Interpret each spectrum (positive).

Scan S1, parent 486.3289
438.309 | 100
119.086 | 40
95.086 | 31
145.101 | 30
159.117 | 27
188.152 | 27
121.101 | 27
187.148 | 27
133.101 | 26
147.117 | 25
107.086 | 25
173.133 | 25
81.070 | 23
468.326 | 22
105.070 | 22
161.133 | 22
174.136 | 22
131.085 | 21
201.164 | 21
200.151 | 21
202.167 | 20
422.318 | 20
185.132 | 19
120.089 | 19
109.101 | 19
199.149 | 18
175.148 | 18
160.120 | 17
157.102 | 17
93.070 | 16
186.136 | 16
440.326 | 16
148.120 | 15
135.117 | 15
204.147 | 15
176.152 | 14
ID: C30H45O5+; most likely C30H44O5 as [M+H]+. No structure assigned. Likely class: Prenol lipids. The selected precursor is its M+1 isotope peak. Confidence 0.77. tR 286 s.

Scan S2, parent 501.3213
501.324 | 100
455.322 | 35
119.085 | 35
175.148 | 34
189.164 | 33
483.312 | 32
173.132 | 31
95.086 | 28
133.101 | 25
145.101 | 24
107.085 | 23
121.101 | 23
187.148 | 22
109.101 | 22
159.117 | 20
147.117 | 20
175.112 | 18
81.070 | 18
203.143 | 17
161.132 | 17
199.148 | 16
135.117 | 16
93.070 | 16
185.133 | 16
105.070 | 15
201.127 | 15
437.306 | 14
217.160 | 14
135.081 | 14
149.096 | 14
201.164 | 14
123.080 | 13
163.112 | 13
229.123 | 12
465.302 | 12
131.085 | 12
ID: C30H45O6+; most likely C30H44O6 as [M+H]+. No structure assigned. Confidence 0.80. tR 316 s.
Peak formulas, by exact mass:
  m/z 81.070 C6H9+
  m/z 93.070 C7H9+
  m/z 95.086 C7H11+
  m/z 105.070 C8H9+
  m/z 107.085 C8H11+
  m/z 109.101 C8H13+
  m/z 119.085 C9H11+
  m/z 123.080 C8H11O+
  m/z 135.081 C9H11O+
  m/z 149.096 C10H13O+
  m/z 163.112 C11H15O+
  m/z 175.112 C12H15O+
  m/z 175.148 C13H19+
  m/z 185.133 C14H17+
  m/z 187.148 C14H19+
  m/z 189.164 C14H21+
  m/z 199.148 C15H19+
  m/z 201.127 C14H17O+
  m/z 201.164 C15H21+
  m/z 203.143 C14H19O+
  m/z 217.160 C15H21O+
  m/z 229.123 C15H17O2+
  m/z 437.306 C29H41O3+ (CH2O2 + H2O lost)
  m/z 483.312 C30H43O5+ (H2O lost)
  m/z 501.324 precursor

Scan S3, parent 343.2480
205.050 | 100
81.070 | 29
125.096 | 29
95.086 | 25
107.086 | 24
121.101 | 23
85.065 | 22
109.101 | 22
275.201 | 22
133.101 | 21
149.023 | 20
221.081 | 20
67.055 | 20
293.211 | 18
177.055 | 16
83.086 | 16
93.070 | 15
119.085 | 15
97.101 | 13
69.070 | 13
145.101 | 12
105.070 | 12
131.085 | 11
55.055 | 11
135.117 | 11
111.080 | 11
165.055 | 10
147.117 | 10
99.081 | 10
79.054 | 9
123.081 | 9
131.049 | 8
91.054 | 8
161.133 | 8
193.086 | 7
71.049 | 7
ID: The ion is C19H35O5+. Confidence 1.00. tR 310 s.
Peak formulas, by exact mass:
  m/z 55.055 C4H7+
  m/z 67.055 C5H7+
  m/z 69.070 C5H9+
  m/z 71.049 C4H7O+
  m/z 79.054 C6H7+
  m/z 81.070 C6H9+
  m/z 83.086 C6H11+
  m/z 85.065 C5H9O+
  m/z 91.054 C7H7+
  m/z 93.070 C7H9+
  m/z 95.086 C7H11+
  m/z 97.101 C7H13+
  m/z 99.081 C6H11O+
  m/z 105.070 C8H9+
  m/z 107.086 C8H11+
  m/z 109.101 C8H13+
  m/z 111.080 C7H11O+
  m/z 119.085 C9H11+
  m/z 123.081 C8H11O+
  m/z 125.096 C8H13O+
  m/z 131.049 C9H7O+
  m/z 165.055 C9H9O3+
  m/z 275.201 C18H27O2+ (CH8O3 lost)
  m/z 293.211 C18H29O3+ (CH6O2 lost)

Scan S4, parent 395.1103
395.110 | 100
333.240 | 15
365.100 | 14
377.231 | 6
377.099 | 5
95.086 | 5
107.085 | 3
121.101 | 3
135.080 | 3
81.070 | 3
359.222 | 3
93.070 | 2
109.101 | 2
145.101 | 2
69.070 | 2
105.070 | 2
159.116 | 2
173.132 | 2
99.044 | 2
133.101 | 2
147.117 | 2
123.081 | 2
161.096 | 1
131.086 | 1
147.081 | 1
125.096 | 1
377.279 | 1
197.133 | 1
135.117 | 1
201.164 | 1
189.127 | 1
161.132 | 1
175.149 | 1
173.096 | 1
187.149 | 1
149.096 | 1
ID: Tentative composition C20H20NaO7+. Confidence 0.55. tR 265 s.
Peak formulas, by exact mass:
  m/z 69.070 C5H9+
  m/z 81.070 C6H9+
  m/z 93.070 C7H9+
  m/z 95.086 C7H11+
  m/z 99.044 C5H7O2+
  m/z 105.070 C8H9+
  m/z 107.085 C8H11+
  m/z 109.101 C8H13+
  m/z 123.081 C8H11O+
  m/z 125.096 C8H13O+
  m/z 135.080 C9H11O+
  m/z 147.081 C10H11O+
  m/z 149.096 C10H13O+
  m/z 161.096 C11H13O+
  m/z 173.096 C12H13O+
  m/z 189.127 C13H17O+
  m/z 197.133 C15H17+
  m/z 365.100 C19H18NaO6+ (CH2O lost)
  m/z 377.099 C20H18NaO6+ (H2O lost)
  m/z 395.110 precursor

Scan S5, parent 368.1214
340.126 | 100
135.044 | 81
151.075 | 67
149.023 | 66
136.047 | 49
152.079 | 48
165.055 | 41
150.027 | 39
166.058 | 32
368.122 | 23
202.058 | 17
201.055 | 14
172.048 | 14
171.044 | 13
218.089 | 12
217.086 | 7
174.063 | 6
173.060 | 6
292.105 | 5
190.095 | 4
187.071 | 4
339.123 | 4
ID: The ion is C21H19O6+. The selected precursor is its M+1 isotope peak. tR 279 s.

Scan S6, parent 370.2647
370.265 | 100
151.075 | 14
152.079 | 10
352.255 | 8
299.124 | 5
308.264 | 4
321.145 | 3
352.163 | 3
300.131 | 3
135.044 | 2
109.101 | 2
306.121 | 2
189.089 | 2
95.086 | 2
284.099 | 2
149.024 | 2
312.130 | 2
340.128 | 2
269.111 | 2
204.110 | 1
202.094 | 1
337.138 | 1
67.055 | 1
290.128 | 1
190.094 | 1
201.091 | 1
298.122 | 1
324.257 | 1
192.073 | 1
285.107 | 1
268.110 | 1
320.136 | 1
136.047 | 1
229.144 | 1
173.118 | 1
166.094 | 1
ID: Losses from the precursor: H2O to 352.255. Fragments with one fitting formula: 151.075 C9H11O2+, 109.101 C8H13+, 95.086 C7H11+, 67.055 C5H7+. tR 306 s.

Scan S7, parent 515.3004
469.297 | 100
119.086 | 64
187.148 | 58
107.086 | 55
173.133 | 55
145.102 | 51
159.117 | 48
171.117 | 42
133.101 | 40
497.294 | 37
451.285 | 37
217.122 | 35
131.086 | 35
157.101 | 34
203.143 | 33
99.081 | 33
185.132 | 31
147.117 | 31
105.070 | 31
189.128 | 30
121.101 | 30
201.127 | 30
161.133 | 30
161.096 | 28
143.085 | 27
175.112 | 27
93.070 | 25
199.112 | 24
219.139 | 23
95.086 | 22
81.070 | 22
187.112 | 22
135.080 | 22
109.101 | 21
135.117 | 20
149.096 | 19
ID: The ion is C30H43O7+. Confidence 0.99. tR 272 s.
Peak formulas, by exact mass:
  m/z 81.070 C6H9+
  m/z 93.070 C7H9+
  m/z 95.086 C7H11+
  m/z 99.081 C6H11O+
  m/z 105.070 C8H9+
  m/z 107.086 C8H11+
  m/z 109.101 C8H13+
  m/z 119.086 C9H11+
  m/z 135.080 C9H11O+
  m/z 143.085 C11H11+
  m/z 149.096 C10H13O+
  m/z 161.096 C11H13O+
  m/z 175.112 C12H15O+
  m/z 185.132 C14H17+
  m/z 187.112 C13H15O+
  m/z 187.148 C14H19+
  m/z 189.128 C13H17O+
  m/z 199.112 C14H15O+
  m/z 201.127 C14H17O+
  m/z 203.143 C14H19O+
  m/z 217.122 C14H17O2+
  m/z 219.139 C14H19O2+
  m/z 451.285 C29H39O4+ (CH2O2 + H2O lost)

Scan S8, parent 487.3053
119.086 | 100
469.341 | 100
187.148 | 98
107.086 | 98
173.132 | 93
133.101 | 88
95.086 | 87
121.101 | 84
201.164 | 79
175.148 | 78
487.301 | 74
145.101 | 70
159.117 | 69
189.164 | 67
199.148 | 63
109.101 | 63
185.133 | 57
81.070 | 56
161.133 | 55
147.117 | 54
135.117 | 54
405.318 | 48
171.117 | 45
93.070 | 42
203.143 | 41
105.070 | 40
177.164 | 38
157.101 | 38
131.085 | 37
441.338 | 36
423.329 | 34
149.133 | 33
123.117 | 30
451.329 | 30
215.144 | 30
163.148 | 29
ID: Losses from the precursor: HCl to 451.329. Fragments with one fitting formula: 163.148 C12H19+, 149.133 C11H17+, 123.117 C9H15+, 119.086 C9H11+, 109.101 C8H13+, 107.086 C8H11+, 105.070 C8H9+, 95.086 C7H11+, 93.070 C7H9+, 81.070 C6H9+. tR 297 s.

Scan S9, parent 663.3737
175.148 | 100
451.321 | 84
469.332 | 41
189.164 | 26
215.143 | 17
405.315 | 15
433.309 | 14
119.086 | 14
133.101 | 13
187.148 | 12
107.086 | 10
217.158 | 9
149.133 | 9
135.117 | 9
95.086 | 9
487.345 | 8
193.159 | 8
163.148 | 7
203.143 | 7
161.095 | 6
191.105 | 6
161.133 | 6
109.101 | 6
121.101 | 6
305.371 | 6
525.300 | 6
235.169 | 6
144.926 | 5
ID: C36H55O11+; most likely C36H54O11 as [M+H]+. No structure assigned. Confidence 0.88. tR 294 s.
Peak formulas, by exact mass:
  m/z 95.086 C7H11+
  m/z 107.086 C8H11+
  m/z 109.101 C8H13+
  m/z 119.086 C9H11+
  m/z 149.133 C11H17+
  m/z 161.095 C11H13O+
  m/z 163.148 C12H19+
  m/z 175.148 C13H19+
  m/z 187.148 C14H19+
  m/z 189.164 C14H21+
  m/z 193.159 C13H21O+
  m/z 203.143 C14H19O+
  m/z 215.143 C15H19O+
  m/z 217.158 C15H21O+
  m/z 235.169 C15H23O2+
  m/z 405.315 C29H41O+
  m/z 433.309 C30H41O2+
  m/z 451.321 C30H43O3+
  m/z 469.332 C30H45O4+
Chance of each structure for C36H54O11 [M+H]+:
  CC1(C(=O)O)CCC2(C)CCC3(C)C(=CC(=O)C4C5(C)CCC(OC6OC(C(=O)O)C(O)C(O)C6O)C(C)(CO)C5CCC43C)C2C1 (in silico), p=0.16
  not listed, p=0.84

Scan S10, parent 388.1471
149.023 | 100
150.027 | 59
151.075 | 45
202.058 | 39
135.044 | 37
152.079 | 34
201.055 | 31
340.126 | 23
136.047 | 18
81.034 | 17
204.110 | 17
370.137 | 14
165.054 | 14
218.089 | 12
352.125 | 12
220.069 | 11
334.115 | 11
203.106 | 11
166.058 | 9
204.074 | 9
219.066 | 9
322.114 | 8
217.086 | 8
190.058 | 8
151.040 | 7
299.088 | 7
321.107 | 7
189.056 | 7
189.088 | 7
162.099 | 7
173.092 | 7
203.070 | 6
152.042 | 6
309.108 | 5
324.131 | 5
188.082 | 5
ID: Losses from the precursor: H2O to 370.137, 2 H2O to 352.125, 3 H2O to 334.115. Fragments with one fitting formula: 173.092 C7H13N2O3+, 151.075 C9H11O2+, 81.034 C5H5O+. Candidate ion formulas, none certain: C14H22N5O8+ (100% of fragment height). tR 266 s.

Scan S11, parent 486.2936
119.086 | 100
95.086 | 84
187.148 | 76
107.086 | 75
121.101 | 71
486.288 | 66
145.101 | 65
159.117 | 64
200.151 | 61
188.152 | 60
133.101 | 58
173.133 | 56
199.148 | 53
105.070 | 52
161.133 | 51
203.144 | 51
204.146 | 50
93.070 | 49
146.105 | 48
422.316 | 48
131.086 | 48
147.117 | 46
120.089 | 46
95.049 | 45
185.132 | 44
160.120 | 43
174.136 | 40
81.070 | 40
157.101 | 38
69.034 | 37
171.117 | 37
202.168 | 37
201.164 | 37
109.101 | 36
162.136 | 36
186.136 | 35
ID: The ion is C29H41O6+. The selected precursor is its M+1 isotope peak. Confidence 0.93. tR 271 s.

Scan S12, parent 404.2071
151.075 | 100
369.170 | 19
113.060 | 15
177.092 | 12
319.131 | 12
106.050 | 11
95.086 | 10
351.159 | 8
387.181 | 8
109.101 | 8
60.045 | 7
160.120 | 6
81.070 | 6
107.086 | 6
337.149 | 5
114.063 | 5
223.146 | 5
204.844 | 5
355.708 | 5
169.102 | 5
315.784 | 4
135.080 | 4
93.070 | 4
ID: Tentatively Arctigenin methyl ether, COc1ccc(CC2COC(=O)C2Cc2ccc(OC)c(OC)c2)cc1OC (C22H26O6, [M+NH4]+). Confidence 0.58. tR 303 s.
Peak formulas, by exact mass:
  m/z 81.070 C6H9+
  m/z 93.070 C7H9+
  m/z 95.086 C7H11+
  m/z 107.086 C8H11+
  m/z 109.101 C8H13+
  m/z 113.060 C6H9O2+
  m/z 135.080 C9H11O+
  m/z 151.075 C9H11O2+
  m/z 169.102 C13H13+
  m/z 177.092 C11H13O2+
  m/z 351.159 C22H23O4+ (2 H2O + NH3 lost)
  m/z 369.170 C22H25O5+ (H2O + NH3 lost)
  m/z 387.181 C22H27O6+ (NH3 lost)
Chance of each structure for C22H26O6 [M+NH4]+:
  Arctigenin methyl ether, COc1ccc(CC2COC(=O)C2Cc2ccc(OC)c(OC)c2)cc1OC, p=0.58
  CCOc1cc(CC2C(=O)OCC2Cc2ccc(OC)c(OC)c2)ccc1O, p=0.05
  not listed, p=0.37

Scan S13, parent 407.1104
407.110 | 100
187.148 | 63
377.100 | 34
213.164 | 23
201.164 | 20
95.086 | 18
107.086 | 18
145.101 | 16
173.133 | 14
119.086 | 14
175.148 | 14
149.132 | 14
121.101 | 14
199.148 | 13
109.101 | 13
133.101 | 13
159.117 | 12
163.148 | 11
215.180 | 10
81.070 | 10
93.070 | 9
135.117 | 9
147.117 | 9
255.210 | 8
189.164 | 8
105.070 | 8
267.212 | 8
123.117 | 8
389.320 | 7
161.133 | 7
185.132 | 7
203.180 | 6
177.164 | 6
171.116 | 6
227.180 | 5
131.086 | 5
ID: Losses from the precursor: CH2O to 377.100. Candidate ion formulas, none certain: C16H24O10P+ (100% of fragment height). If right, neutral C16H23O10P, [M+H]+. Assuming C16H24O10P+: assigned ions: 377.100 C15H22O9P+, 199.148 C15H19+, 189.164 C14H21+, 187.148 C14H19+, 185.132 C14H17+, 177.164 C13H21+, 175.148 C13H19+, 163.148 C12H19+, 149.132 C11H17+, 123.117 C9H15+, 119.086 C9H11+, 109.101 C8H13+, 107.086 C8H11+, 105.070 C8H9+, 95.086 C7H11+, 93.070 C7H9+, 81.070 C6H9+. tR 280 s.

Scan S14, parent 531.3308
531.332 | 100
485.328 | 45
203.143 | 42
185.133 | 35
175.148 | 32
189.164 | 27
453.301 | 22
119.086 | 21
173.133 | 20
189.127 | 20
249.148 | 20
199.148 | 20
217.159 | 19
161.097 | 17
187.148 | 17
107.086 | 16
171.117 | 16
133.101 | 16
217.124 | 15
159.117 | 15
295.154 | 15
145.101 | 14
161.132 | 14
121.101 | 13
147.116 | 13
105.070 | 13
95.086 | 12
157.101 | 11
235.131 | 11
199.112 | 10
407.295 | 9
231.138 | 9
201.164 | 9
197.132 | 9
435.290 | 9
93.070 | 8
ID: Fragments with one fitting formula: 119.086 C9H11+, 107.086 C8H11+, 105.070 C8H9+, 95.086 C7H11+, 93.070 C7H9+. tR 311 s.

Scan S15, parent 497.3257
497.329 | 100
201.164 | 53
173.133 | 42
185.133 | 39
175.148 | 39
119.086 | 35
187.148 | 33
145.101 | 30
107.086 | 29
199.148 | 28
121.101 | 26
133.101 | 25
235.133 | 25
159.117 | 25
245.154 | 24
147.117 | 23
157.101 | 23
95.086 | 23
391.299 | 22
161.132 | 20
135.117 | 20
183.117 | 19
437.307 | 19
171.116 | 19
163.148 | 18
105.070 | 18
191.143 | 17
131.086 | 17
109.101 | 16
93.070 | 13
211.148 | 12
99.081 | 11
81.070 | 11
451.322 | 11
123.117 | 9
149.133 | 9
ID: Tentative composition C31H45O5+. Confidence 0.53. tR 307 s.
Peak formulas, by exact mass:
  m/z 81.070 C6H9+
  m/z 93.070 C7H9+
  m/z 95.086 C7H11+
  m/z 99.081 C6H11O+
  m/z 105.070 C8H9+
  m/z 107.086 C8H11+
  m/z 109.101 C8H13+
  m/z 119.086 C9H11+
  m/z 123.117 C9H15+
  m/z 149.133 C11H17+
  m/z 163.148 C12H19+
  m/z 175.148 C13H19+
  m/z 183.117 C14H15+
  m/z 185.133 C14H17+
  m/z 187.148 C14H19+
  m/z 191.143 C13H19O+
  m/z 199.148 C15H19+
  m/z 201.164 C15H21+
  m/z 211.148 C16H19+
  m/z 235.133 C14H19O3+
  m/z 245.154 C16H21O2+
  m/z 391.299 C28H39O+
  m/z 437.307 C29H41O3+ (C2H4O2 lost)
  m/z 451.322 C30H43O3+ (CH2O2 lost)
  m/z 497.329 precursor

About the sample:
Source given for the study: environmental samples
MS platform: Q Exactive
Method: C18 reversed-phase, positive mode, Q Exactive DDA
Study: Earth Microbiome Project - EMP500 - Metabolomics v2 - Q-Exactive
